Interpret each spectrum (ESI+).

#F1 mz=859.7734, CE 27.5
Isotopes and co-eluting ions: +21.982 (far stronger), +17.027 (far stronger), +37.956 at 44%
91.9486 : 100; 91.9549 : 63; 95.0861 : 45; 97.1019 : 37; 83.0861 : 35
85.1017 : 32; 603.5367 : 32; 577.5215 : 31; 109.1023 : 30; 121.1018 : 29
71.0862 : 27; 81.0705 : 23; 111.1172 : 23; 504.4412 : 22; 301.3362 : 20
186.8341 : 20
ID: The ion is C55H103O6+. Class: Glycerolipids. Estimated probability 1.00. Retention 1275 s.
Peak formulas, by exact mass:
- m/z 71.0862 C5H11+
- m/z 81.0705 C6H9+
- m/z 83.0861 C6H11+
- m/z 85.1017 C6H13+
- m/z 95.0861 C7H11+
- m/z 97.1019 C7H13+
- m/z 109.1023 C8H13+
- m/z 111.1172 C8H15+
- m/z 121.1018 C9H13+
- m/z 577.5215 C37H69O4+
- m/z 603.5367 C39H71O4+

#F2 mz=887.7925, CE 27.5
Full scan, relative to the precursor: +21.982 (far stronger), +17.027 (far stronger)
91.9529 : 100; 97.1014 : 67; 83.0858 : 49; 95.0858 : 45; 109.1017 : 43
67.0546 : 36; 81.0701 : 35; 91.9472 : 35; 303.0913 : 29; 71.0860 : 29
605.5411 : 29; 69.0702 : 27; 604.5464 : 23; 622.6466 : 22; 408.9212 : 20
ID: Tentative composition C56H104NO6+. What was isolated is the M+1 isotope of that ion. Estimated probability 0.71. Retention 1266 s.

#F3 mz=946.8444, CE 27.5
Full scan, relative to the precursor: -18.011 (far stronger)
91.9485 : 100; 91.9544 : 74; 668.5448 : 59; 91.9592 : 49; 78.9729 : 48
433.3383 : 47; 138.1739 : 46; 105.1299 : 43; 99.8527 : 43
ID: Tentative composition C59H112NO7+. Another ion of the same compound would help confirm this. Some main peaks are unassigned, so the spectrum may be mixed. Retention 1269 s.

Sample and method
Instrument: Thermo Q Exactive Orbitrap
Sample metadata: run type: pooled QC; chromatography: Reversed phase; Thermo Acclaim C30 (150 x 2.1mm,3um); material: Blood (plasma)
Data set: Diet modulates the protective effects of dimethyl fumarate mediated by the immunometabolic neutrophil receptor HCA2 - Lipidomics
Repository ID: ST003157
